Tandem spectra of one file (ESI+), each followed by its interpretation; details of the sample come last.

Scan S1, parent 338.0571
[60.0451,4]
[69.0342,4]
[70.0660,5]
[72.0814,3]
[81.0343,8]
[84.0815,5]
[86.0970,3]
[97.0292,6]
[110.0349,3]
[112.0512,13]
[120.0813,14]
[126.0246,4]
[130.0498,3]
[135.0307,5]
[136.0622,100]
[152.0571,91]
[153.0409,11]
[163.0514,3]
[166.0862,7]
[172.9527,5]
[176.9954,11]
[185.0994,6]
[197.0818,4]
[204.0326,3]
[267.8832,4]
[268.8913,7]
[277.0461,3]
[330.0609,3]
Fragments with one fitting formula: 120.0813 C8H10N+, 112.0512 C4H6N3O+, 97.0292 C5H5O2+, 84.0815 C5H10N+, 81.0343 C5H5O+. No formula scored well. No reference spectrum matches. Retention time: 0.6 min.

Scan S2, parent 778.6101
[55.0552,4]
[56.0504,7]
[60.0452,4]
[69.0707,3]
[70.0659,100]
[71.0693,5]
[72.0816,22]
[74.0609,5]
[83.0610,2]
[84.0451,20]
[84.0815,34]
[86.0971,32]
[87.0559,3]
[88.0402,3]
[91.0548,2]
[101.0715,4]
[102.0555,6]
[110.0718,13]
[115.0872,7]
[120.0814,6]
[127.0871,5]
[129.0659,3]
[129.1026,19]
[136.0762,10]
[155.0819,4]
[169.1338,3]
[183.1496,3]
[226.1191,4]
Fragments with one fitting formula: 120.0814 C8H10N+, 115.0872 C5H11N2O+, 110.0718 C5H8N3+, 102.0555 C4H8NO2+, 86.0971 C5H12N+, 84.0815 C5H10N+, 84.0451 C4H6NO+, 74.0609 C3H8NO+, 72.0816 C4H10N+, 70.0659 C4H8N+, 56.0504 C3H6N+. Commonly read as 86.0971 (leucine or isoleucine immonium), 84.0815 (lysine or pipecolate immonium), 84.0451 (glutamate or glutamine fragment), though other structures fit. No formula scored well. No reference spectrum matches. Retention time: 2.3 min.

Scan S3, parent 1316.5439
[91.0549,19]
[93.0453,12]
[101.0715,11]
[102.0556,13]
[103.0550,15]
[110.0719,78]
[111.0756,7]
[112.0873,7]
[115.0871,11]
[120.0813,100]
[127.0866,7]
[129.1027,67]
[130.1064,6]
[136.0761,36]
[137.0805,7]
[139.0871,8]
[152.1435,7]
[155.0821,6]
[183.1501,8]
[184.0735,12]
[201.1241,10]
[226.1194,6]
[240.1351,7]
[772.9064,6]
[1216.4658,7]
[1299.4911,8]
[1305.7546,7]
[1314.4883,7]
Fragments with one fitting formula: 152.1435 C10H18N+, 120.0813 C8H10N+, 115.0871 C5H11N2O+, 112.0873 C5H10N3+, 110.0719 C5H8N3+, 103.0550 C8H7+, 102.0556 C4H8NO2+, 101.0715 C4H9N2O+, 93.0453 C5H5N2+, 91.0549 C7H7+. Commonly read as 120.0813 (phenylalanine immonium), 110.0719 (histidine immonium), 91.0549 (benzyl or tropylium), though other structures fit. No formula scored well. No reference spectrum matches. Retention time: 2.8 min.

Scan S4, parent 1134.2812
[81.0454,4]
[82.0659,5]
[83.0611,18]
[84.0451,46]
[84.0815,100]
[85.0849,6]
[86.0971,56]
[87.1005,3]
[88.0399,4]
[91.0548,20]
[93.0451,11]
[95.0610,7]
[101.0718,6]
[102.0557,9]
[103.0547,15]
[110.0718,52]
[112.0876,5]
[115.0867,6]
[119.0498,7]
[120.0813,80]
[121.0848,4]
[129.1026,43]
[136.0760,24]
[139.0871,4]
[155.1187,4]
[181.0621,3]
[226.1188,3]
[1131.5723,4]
Fragments with one fitting formula: 120.0813 C8H10N+, 115.0867 C5H11N2O+, 110.0718 C5H8N3+, 103.0547 C8H7+, 102.0557 C4H8NO2+, 101.0718 C4H9N2O+, 95.0610 C5H7N2+, 93.0451 C5H5N2+, 91.0548 C7H7+, 86.0971 C5H12N+, 84.0815 C5H10N+, 84.0451 C4H6NO+, 83.0611 C4H7N2+, 82.0659 C5H8N+. Commonly read as 120.0813 (phenylalanine immonium), 110.0718 (histidine immonium), 91.0548 (benzyl or tropylium), though other structures fit. No formula scored well. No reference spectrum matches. Retention time: 6.0 min.

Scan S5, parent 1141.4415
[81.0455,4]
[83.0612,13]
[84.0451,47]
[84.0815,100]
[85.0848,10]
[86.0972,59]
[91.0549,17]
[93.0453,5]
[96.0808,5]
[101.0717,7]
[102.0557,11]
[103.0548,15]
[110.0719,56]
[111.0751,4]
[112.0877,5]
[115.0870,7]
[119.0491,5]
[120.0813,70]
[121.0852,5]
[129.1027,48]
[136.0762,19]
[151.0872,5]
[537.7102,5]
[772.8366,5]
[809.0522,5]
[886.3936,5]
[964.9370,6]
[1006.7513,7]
Fragments with one fitting formula: 120.0813 C8H10N+, 115.0870 C5H11N2O+, 110.0719 C5H8N3+, 103.0548 C8H7+, 102.0557 C4H8NO2+, 101.0717 C4H9N2O+, 91.0549 C7H7+, 86.0972 C5H12N+, 84.0815 C5H10N+, 84.0451 C4H6NO+, 83.0612 C4H7N2+. Commonly read as 120.0813 (phenylalanine immonium), 110.0719 (histidine immonium), 91.0549 (benzyl or tropylium), though other structures fit. No formula scored well. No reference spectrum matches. Retention time: 6.1 min.

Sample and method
Source: Mus musculus
Instrument: Q Exactive Plus
Method: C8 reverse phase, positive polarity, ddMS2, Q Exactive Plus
Health: influenza
Treatment: influenza A virus infection
Material: lung tissue
Latitude and longitude as deposited: 35.19 N, 97.44 W
Extract: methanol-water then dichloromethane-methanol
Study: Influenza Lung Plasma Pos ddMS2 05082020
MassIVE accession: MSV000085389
